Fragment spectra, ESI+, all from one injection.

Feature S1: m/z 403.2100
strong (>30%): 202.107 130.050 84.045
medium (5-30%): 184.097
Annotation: Fragments with one fitting formula: 130.050 C5H8NO3+, 84.045 C4H6NO+. Commonly read as 84.045 (glutamate or glutamine fragment), though other structures fit. Observed at 4.7 min.

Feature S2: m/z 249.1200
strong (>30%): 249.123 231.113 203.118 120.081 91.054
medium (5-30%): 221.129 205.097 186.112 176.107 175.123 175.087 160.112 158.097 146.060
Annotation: Fragments with one fitting formula: 120.081 C8H10N+, 91.054 C7H7+. Commonly read as 120.081 (phenylalanine immonium), 91.054 (benzyl or tropylium), though other structures fit. Observed at 4.7 min.

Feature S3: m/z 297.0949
strong (>30%): 297.094 [precursor] 279.084 [C12H16NaO6+ (loss of H2O)]
medium (5-30%): 265.127 250.939 245.975 232.928 169.047 [C6H10NaO4+ (loss of C6H8O3)] 166.098 151.037 [C6H8NaO3+ (loss of C6H10O4)] 136.039 97.028 [C5H5O2+]
weak (<5%): 204.933 84.960
Annotation: C12H18NaO7+; most likely C12H18O7 as [M+Na]+. No structure assigned. Observed at 4.7 min.

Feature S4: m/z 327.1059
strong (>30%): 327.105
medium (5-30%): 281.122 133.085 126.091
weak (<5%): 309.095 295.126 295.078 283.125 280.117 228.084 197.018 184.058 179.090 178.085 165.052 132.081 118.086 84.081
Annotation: Mass differences fit H2O to 309.095. Fragments with one fitting formula: 132.081 C9H10N+, 118.086 C5H12NO2+, 84.081 C5H10N+. Commonly read as 84.081 (lysine or pipecolate immonium), though other structures fit. Observed at 4.8 min.

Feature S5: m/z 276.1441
strong (>30%): 258.043 240.033 230.139 [C11H20NO4+ (loss of CH2O2)] 230.103 [C10H16NO5+ (loss of C2H6O)] 230.049 212.038 198.149 [C11H20NO2+ (loss of CH2O4)] 180.065 [C9H10NO3+ (loss of C3H12O3)] 144.065 [C6H10NO3+ (loss of C6H12O3)] 130.086 [C6H12NO2+ (loss of C6H10O4)] 98.060 [C5H8NO+ (loss of C7H14O5)] 88.039 [C3H6NO2+ (loss of C9H16O4)]
medium (5-30%): 258.097 244.155 198.022 144.102 [C7H14NO2+ (loss of C5H8O4)] 101.023 [C4H5O3+ (loss of C8H17NO3)] 86.097 [C5H12N+ (loss of C7H10O6)]
Annotation: C12H22NO6+; most likely C12H21NO6 as [M+H]+. No structure assigned. Class: Carboxylic acids and derivatives. A better scan would help confirm this. Observed at 4.9 min.

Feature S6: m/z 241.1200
strong (>30%): 209.092 [C10H13N2O3+ (loss of CH4O)] 181.097 [C9H13N2O2+ (loss of C2H4O2)]
medium (5-30%): 241.118 [precursor] 84.045 [C4H6NO+ (loss of C7H11NO3)]
Annotation: C11H17N2O4+; most likely C11H16N2O4 as [M+H]+. No structure assigned. Observed at 5.0 min.

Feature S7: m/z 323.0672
strong (>30%): 323.067 [precursor]
medium (5-30%): 295.072 [C11H16N2NaO4S+ (loss of CO)] 263.100 [C11H16N2NaO4+ (loss of COS)] 198.019 [C6H9NNaO3S+ (loss of C6H7NO2)]
weak (<5%): 300.095 289.080 [C12H14N2NaO5+ (loss of H2S)] 282.094 277.079 [C11H14N2NaO5+ (loss of CH2S)] 271.069 265.064 [C12H13N2O3S+ (loss of H3NaO2)] 261.085 [C11H14N2NaO4+ (loss of CH2OS)] 249.085 [C10H14N2NaO4+ (loss of C2H2OS)] 233.090 [C10H14N2NaO3+ (loss of C2H2O2S)] 214.106 81.034 [C5H5O+]
Annotation: Ion formula probably C12H16N2NaO5S+. Observed at 5.0 min.

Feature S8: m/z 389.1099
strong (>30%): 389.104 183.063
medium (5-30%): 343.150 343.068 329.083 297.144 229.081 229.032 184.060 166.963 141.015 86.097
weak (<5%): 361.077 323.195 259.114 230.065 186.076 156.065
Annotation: Mass differences fit C2H6O to 343.068. Fragments with one fitting formula: 86.097 C5H12N+. Observed at 5.1 min.

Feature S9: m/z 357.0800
strong (>30%): 357.079 [precursor]
medium (5-30%): 297.058 [C11H14NaO8+ (loss of C2H4O2)] 239.053 [C9H12NaO6+ (loss of C4H6O4)] 229.032 [C7H10NaO7+ (loss of C6H8O3)] 151.037 [C6H8NaO3+]
weak (<5%): 334.082 253.068 [C10H14NaO6+ (loss of C3H4O4)] 241.068 [C9H14NaO6+ (loss of C4H4O4)] 240.060 212.055 211.107 197.092 194.045 169.048 [C6H10NaO4+ (loss of C7H8O6)] 141.016 [C4H6NaO4+]
Annotation: C13H18NaO10+; most likely C13H18O10 as [M+Na]+. No structure assigned. Class: Carboxylic acids and derivatives. Observed at 5.1 min.

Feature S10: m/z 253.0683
strong (>30%): 253.068 [precursor]
medium (5-30%): 209.079 [C9H14NaO4+ (loss of CO2)]
weak (<5%): 244.968 193.049 169.068 158.035 141.112 140.031 125.024 [C6H5O3+ (loss of C4H9NaO3)] 116.011
Annotation: Ion formula probably C10H14NaO6+. Observed at 5.1 min.
Ranked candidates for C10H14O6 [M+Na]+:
  COC1=C(O)C(=O)OC1C1COC(C)(C)O1 0.09
  diethyl 5-oxooxolane-3,3-dicarboxylate, CCOC(=O)C1(C(=O)OCC)COC(=O)C1 0.06
  CC(=O)OC1OC(=O)C(C)(C(C)=O)C1CO (in silico) 0.05
  something else 0.80

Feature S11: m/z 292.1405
strong (>30%): 274.104 [C12H18O7+•] 256.118 [C12H18NO5+ (loss of 2 H2O)] 214.107 [C10H16NO4+ (loss of C2H6O3)] 210.113 [C11H16NO3+ (loss of CH6O4)] 154.123 [C9H16NO+ (loss of C3H6O6)] 129.055 [C6H9O3+ (loss of C6H13NO4)] 111.044 [C6H7O2+ (loss of C6H15NO5)] 98.060 [C5H8NO+ (loss of C7H14O6)]
medium (5-30%): 228.123 [C11H18NO4+ (loss of CH2O2 + H2O)] 200.127 [C10H18NO3+ (loss of C2H4O4)] 186.112 [C9H16NO3+ (loss of C3H6O4)] 182.118 [C10H16NO2+ (loss of C2H6O5)] 172.133 [C9H18NO2+ (loss of C3H4O5)] 144.066 [C6H10NO3+ (loss of C6H12O4)] 143.070 [C7H11O3+ (loss of C5H11NO4)] 140.107 [C8H14NO+ (loss of C4H8O6)] 117.055 [C5H9O3+ (loss of C7H13NO4)] 101.060 [C5H9O2+ (loss of C7H13NO5)]
Annotation: Ion formula probably C12H22NO7+. Another ion of the same compound would help confirm this. Observed at 5.2 min.

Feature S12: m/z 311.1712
strong (>30%): 311.171 [precursor]
medium (5-30%): 265.166 [C13H21N4O2+ (loss of CH2O2)] 166.098 [C8H12N3O+ (loss of C6H11NO3)] 138.103 [C7H12N3+ (loss of C7H11NO4)]
weak (<5%): 283.178 256.926 252.084 241.057 194.093 [C9H12N3O2+ (loss of C5H11NO2)]
Annotation: Ion formula probably C14H23N4O4+. Observed at 5.2 min.

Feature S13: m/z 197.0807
strong (>30%): 125.023 [C6H5O3+ (loss of C4H8O)] 97.028 [C5H5O2+ (loss of C5H8O2)]
medium (5-30%): 197.081 [precursor] 143.034 [C6H7O4+ (loss of C4H6)]
Annotation: C10H13O4+; most likely C10H12O4 as [M+H]+. No structure assigned. Observed at 5.3 min.
Ranked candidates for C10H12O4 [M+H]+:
  3',5'-Dimethoxy-4'-hydroxyacetophenone, COc1cc(C(C)=O)cc(OC)c1O 0.15
  something else 0.85

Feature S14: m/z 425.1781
strong (>30%): 228.087 [C10H14NO5+ (loss of C6H15NO6)] 182.081 [C9H12NO3+] 81.034 [C5H5O+]
medium (5-30%): 408.150 [C16H26NO11+ (loss of NH3)] 390.140 [C16H24NO10+ (loss of H2O + NH3)] 247.081 [C10H15O7+ (loss of C6H14N2O4)] 229.071 [C10H13O6+ (loss of C6H16N2O5)] 210.076 [C10H12NO4+] 127.039 [C6H7O3+] 103.039 [C4H7O3+] 99.044 [C5H7O2+] 98.096 [C6H12N+] 97.029 [C5H5O2+]
Annotation: Ion formula probably C16H29N2O11+. Observed at 5.3 min.

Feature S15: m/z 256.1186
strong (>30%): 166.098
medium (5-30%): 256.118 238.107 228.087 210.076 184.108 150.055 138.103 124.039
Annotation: Ion formula probably C12H18NO5+. Observed at 5.3 min.

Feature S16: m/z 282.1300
strong (>30%): 241.105 [C10H18NaO5+ (loss of C2H3N)] 180.100 [C8H15NNaO2+ (loss of C4H6O3)]
medium (5-30%): 282.131 [precursor] 264.086 246.113 186.092 [C12H12NO+ (loss of H9NaO4)] 175.060 [C7H11O5+ (loss of C5H10NNa)] 129.055 [C6H9O3+ (loss of C6H12NNaO2)] 125.022 [C4H6NaO3+ (loss of C8H15NO2)]
Annotation: C12H21NNaO5+; most likely C12H21NO5 as [M+Na]+. No structure assigned. Another ion of the same compound would help confirm this. Observed at 5.3 min.

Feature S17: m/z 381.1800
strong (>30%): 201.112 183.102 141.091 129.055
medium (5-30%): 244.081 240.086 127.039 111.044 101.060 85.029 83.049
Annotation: Ranked ion formulas (unconfirmed): C22H25N2O4+ 0.44. Fragments with one fitting formula: 127.039 C6H7O3+, 111.044 C6H7O2+, 101.060 C5H9O2+, 85.029 C4H5O2+, 83.049 C5H7O+. Observed at 5.3 min.

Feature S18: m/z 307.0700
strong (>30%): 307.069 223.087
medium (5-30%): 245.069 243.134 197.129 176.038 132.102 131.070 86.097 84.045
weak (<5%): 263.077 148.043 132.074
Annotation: Fragments with one fitting formula: 132.102 C6H14NO2+, 86.097 C5H12N+, 84.045 C4H6NO+. Commonly read as 86.097 (leucine or isoleucine immonium), 84.045 (glutamate or glutamine fragment), though other structures fit. Observed at 5.4 min.

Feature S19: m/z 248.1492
strong (>30%): 203.091 [C9H15O5+ (loss of C2H7N)] 131.034 [C5H7O4+ (loss of C6H15NO)]
medium (5-30%): 113.023 [C5H5O3+ (loss of C6H17NO2)] 101.060 [C5H9O2+ (loss of C6H13NO3)]
weak (<5%): 199.096 [C10H15O4+ (loss of CH7NO)]
Annotation: C11H22NO5+; most likely C11H18O5 as [M+NH4]+. No structure assigned. Observed at 5.5 min.

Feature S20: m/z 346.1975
strong (>30%): 229.119 [C10H17N2O4+ (loss of C5H11NO2)] 86.097 [C5H12N+]
medium (5-30%): 233.113 [C9H17N2O5+ (loss of C6H11NO)] 201.123 [C9H17N2O3+ (loss of C6H11NO3)] 187.108 [C8H15N2O3+ (loss of C7H13NO3)] 183.113 [C9H15N2O2+ (loss of C6H13NO4)] 118.086 [C5H12NO2+]
weak (<5%): 215.103 [C9H15N2O4+ (loss of C6H13NO2)]
Annotation: [M+H]+ of C15H27N3O6; a weak lead is Leu-Asp-Val, CC(C)CC(N)C(=O)NC(CC(=O)O)C(=O)NC(C(=O)O)C(C)C or something close to it. Observed at 5.5 min.
Ranked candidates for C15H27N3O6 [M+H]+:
  Leu-Asp-Val, CC(C)CC(N)C(=O)NC(CC(=O)O)C(=O)NC(C(=O)O)C(C)C 0.22
  Ile-Asp-Val, CCC(C)C(N)C(=O)NC(CC(=O)O)C(=O)NC(C(=O)O)C(C)C 0.04
  something else 0.74

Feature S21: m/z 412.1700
strong (>30%): 412.169 [precursor] 299.085 [C10H16N2NaO7+ (loss of C6H11NO)]
medium (5-30%): 281.074 [C10H14N2NaO6+ (loss of C6H13NO2)] 170.042 [C5H9NNaO4+] 152.032 [C5H7NNaO3+]
Annotation: C16H27N3NaO8+; most likely C16H27N3O8 as [M+Na]+. No structure assigned. Observed at 5.5 min.

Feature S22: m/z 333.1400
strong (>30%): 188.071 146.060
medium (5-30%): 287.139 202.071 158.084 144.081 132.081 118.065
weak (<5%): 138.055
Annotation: Fragments with one fitting formula: 144.081 C10H10N+, 132.081 C9H10N+, 118.065 C8H8N+. Observed at 5.6 min.

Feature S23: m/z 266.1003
strong (>30%): 266.100 [precursor] 159.065 [C7H11O4+ (loss of C4H6NNaO)] 141.055 [C7H9O3+ (loss of C4H8NNaO2)]
medium (5-30%): 217.107 [C10H17O5+ (loss of CNNa)] 206.085 199.097 [C10H15O4+ (loss of CH2NNaO)] 145.050 [C6H9O4+ (loss of C5H8NNaO)] 127.039 [C6H7O3+ (loss of C5H10NNaO2)] 101.060 [C5H9O2+ (loss of C6H8NNaO3)] 99.044 [C5H7O2+ (loss of C6H10NNaO3)]
weak (<5%): 158.082 [C7H12NO3+ (loss of C4H5NaO2)] 147.047 132.081 [C9H10N+ (loss of C2H7NaO5)] 109.028 [C6H5O2+ (loss of C5H12NNaO3)] 102.055 [C4H8NO2+ (loss of C7H9NaO3)] 81.034 [C5H5O+ (loss of C6H12NNaO4)]
Annotation: C11H17NNaO5+; most likely C11H17NO5 as [M+Na]+. No structure assigned. Class: Carboxylic acids and derivatives. Another ion of the same compound would help confirm this. Observed at 5.8 min.

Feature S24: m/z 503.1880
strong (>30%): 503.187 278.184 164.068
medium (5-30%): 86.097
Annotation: Ranked ion formulas (unconfirmed): C21H31N2O12+ 0.41. Fragments with one fitting formula: 86.097 C5H12N+. Observed at 5.9 min.

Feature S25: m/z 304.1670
strong (>30%): 205.097 [C11H13N2O2+ (loss of C5H9NO)] 188.071 [C11H10NO2+ (loss of C5H12N2O)]
medium (5-30%): 304.166 [precursor] 159.092 [C10H11N2+ (loss of C6H11NO3)] 146.060 [C9H8NO+ (loss of C7H14N2O2)] 145.106 144.102 [C7H14NO2+ (loss of C9H8N2O)] 127.087 [C6H11N2O+ (loss of C10H11NO2)]
Annotation: [M+H]+ of C16H21N3O3; a weak lead is Val-trp, CC(C)C(N)C(=O)NC(Cc1c[nH]c2ccccc12)C(=O)O or something close to it. Class: Carboxylic acids and derivatives. Observed at 5.9 min.
Ranked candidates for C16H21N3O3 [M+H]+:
  Val-trp, CC(C)C(N)C(=O)NC(Cc1c[nH]c2ccccc12)C(=O)O 0.61
  2-(2-aminopentanoylamino)-3-(1H-indol-3-yl)propanoic acid, CCCC(N)C(=O)NC(Cc1c[nH]c2ccccc12)C(=O)O 0.05
  NCCCCC(=O)NC(Cc1c[nH]c2ccccc12)C(=O)O (in silico) 0.03
  something else 0.31

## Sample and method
Sample origin: Serratia plymuthica
Instrument: Q-Exactive
Preparation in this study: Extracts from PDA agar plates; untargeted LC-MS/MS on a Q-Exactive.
Treatment: monoculture
Medium: PDA agar
Title: Fusarium - Serratia Interaction
Repository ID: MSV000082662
